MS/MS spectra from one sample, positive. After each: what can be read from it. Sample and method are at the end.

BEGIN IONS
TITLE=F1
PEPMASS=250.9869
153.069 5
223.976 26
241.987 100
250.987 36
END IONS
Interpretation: Likely inorganic or metal-containing ion. Confidence 0.80. Retention 4582 s.

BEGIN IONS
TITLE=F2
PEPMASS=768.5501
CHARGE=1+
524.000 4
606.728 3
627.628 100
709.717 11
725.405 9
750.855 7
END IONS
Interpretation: Ion formula probably C43H79NO8P+. Some main peaks are unassigned, so the spectrum may be mixed. Retention 4593 s.

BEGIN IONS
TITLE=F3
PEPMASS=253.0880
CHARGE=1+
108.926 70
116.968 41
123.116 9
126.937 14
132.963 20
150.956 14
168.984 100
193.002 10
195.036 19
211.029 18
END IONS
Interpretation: Fragments with one fitting formula: 123.116 C9H15+. No confident formula. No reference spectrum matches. Retention 4605 s.

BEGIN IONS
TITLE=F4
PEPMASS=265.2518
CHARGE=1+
95.085 16 C7H11+
97.101 15 C7H13+
109.101 12 C8H13+
121.101 9 C9H13+
135.116 11 C10H15+
222.976 28
223.977 27
224.978 14
247.241 19 C18H31+ (loss of H2O)
265.251 100 C18H33O+ (precursor)
END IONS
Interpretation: Composition C18H33O+; not identified further. Class: Fatty Acyls. Confidence 1.00. Retention 4614 s.

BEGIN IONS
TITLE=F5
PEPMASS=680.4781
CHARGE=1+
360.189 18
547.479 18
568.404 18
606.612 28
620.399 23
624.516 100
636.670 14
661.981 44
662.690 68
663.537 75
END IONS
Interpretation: Ion formula probably C42H67NO4P+. This ion alone may not settle the call. Retention 4652 s.

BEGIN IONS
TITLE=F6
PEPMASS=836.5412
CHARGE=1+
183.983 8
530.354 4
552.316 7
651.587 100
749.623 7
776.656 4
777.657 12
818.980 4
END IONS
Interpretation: Ion formula probably C46H79NO10P+. Confidence 0.56. Retention 4653 s.

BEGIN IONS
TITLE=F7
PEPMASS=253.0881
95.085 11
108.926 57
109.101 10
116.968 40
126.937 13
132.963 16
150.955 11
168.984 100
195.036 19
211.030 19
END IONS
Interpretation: Fragments with one fitting formula: 109.101 C8H13+, 95.085 C7H11+. No confident formula. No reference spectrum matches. Retention 4672 s.

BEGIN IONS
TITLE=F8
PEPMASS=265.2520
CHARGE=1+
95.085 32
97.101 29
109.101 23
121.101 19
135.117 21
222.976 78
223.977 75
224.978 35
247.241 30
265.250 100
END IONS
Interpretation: Losses from the precursor: H2O to 247.241. Fragments with one fitting formula: 135.117 C10H15+, 121.101 C9H13+, 109.101 C8H13+, 97.101 C7H13+, 95.085 C7H11+. No confident formula. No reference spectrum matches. Retention 4683 s.

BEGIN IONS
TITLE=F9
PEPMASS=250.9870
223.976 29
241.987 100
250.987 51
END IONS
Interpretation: Likely inorganic or metal-containing ion. Confidence 0.80. Retention 4692 s.

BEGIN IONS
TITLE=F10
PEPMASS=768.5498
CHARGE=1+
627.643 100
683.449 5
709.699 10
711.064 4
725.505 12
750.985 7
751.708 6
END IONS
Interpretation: Ion formula probably C43H79NO8P+. A better scan would help confirm this. Some main peaks are unassigned, so the spectrum may be mixed. Retention 4723 s.

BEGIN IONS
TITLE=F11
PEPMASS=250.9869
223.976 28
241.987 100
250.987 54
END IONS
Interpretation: Likely inorganic or metal-containing ion. Confidence 0.80. Retention 4759 s.

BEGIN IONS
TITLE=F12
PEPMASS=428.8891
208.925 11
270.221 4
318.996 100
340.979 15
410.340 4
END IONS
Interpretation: Composition C9H16Cl6O4P+; not identified further. A better scan would help confirm this. Some main peaks are unassigned, so the spectrum may be mixed. Retention 4788 s.

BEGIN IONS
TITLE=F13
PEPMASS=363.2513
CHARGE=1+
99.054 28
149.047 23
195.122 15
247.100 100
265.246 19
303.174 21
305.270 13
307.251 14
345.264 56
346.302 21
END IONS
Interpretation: Ion formula probably C22H35O4+. Some main peaks are unassigned, so the spectrum may be mixed. Retention 4812 s.

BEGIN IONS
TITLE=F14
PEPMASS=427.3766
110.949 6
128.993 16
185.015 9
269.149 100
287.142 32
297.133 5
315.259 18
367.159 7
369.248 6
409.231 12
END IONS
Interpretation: Composition C26H51O4+; not identified further. A better scan would help confirm this. Some main peaks are unassigned, so the spectrum may be mixed. Retention 4818 s.

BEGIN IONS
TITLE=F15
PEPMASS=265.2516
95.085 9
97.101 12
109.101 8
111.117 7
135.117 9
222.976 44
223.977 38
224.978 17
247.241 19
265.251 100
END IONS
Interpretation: Composition C18H33O+; not identified further. Retention 4819 s.

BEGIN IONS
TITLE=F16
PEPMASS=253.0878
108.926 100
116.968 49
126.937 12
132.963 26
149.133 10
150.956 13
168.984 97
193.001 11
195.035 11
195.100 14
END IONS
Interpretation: Fragments with one fitting formula: 149.133 C11H17+. No confident formula. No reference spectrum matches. Retention 4827 s.

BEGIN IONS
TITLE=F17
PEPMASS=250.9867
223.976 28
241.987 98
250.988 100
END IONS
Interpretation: Likely inorganic or metal-containing ion. Confidence 0.80. Retention 4837 s.

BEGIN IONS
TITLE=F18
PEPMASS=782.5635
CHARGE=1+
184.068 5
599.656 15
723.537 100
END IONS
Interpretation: Composition C42H82NNaO8P+; not identified further. A better scan would help confirm this. Retention 4884 s.

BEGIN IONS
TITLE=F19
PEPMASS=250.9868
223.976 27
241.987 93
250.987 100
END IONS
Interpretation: Likely inorganic or metal-containing ion. Confidence 0.80. Retention 4904 s.

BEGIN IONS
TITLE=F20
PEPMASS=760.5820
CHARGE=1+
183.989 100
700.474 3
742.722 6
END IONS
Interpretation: Composition C42H83NO8P+; not identified further. A better scan would help confirm this. Retention 4910 s.

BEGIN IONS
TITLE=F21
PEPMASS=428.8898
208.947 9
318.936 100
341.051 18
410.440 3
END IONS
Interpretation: Composition C9H16Cl6O4P+; not identified further. A better scan would help confirm this. Some main peaks are unassigned, so the spectrum may be mixed. Retention 4923 s.

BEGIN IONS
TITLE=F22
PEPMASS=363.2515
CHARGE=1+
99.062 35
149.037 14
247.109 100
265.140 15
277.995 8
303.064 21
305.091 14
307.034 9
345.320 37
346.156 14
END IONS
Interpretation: Ion formula probably C22H35O4+. A better scan would help confirm this. Some main peaks are unassigned, so the spectrum may be mixed. Retention 4946 s.

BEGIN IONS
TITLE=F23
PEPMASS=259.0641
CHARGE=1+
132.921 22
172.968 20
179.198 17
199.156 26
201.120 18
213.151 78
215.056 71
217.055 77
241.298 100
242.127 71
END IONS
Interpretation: Losses from the precursor: C2H2O to 217.055. No confident formula. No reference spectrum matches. Retention 4950 s.

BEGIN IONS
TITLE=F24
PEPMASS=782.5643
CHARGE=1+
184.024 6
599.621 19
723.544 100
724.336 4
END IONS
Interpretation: Composition C42H82NNaO8P+; not identified further. A better scan would help confirm this. Some main peaks are unassigned, so the spectrum may be mixed. Retention 4951 s.

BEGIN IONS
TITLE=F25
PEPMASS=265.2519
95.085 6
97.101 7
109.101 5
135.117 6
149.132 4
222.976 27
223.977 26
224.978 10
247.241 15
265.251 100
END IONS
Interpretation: Composition C18H33O+; not identified further. Retention 4951 s.

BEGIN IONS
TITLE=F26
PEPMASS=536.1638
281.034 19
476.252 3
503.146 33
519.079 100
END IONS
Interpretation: Likely siloxane background ion. A better scan would help confirm this. Confidence 0.93. Retention 4955 s.

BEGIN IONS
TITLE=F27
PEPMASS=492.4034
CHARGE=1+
259.220 3
270.192 12
373.404 4
404.164 4
407.008 14
418.433 3
432.255 15
447.383 100 C29H51O3+ (loss of CH3NO)
474.447 15
475.486 8
END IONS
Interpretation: Ion formula probably C30H54NO4+. Confidence 0.64. Retention 4959 s.

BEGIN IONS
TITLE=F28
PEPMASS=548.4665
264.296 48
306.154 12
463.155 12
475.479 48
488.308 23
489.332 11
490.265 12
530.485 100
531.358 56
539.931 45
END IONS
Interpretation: Ion formula probably C34H62NO4+. A better scan would help confirm this. Some main peaks are unassigned, so the spectrum may be mixed. Retention 4963 s.

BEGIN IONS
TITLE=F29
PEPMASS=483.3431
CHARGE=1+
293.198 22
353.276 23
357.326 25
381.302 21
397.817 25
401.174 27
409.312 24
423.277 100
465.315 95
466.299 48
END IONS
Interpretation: Ion formula probably C29H48NaO4+. This ion alone may not settle the call. Retention 4964 s.

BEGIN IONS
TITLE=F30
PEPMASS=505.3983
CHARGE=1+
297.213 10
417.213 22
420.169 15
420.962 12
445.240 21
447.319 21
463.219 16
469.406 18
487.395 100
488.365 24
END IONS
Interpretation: Ion formula probably C30H53N2O4+. Retention 4978 s.

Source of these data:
Species: Mus musculus
Mass spectrometer: LTQ Orbitrap Velos
Study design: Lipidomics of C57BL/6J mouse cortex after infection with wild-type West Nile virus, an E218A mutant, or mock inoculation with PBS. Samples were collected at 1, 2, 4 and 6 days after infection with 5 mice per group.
Material: brain cortex
Extract: MPLEx chloroform/methanol, lipid phase
Time: 4 days
Treatment: West Nile virus E218A mutant
Method: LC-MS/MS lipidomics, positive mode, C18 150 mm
Strain: C57BL/6J
Project: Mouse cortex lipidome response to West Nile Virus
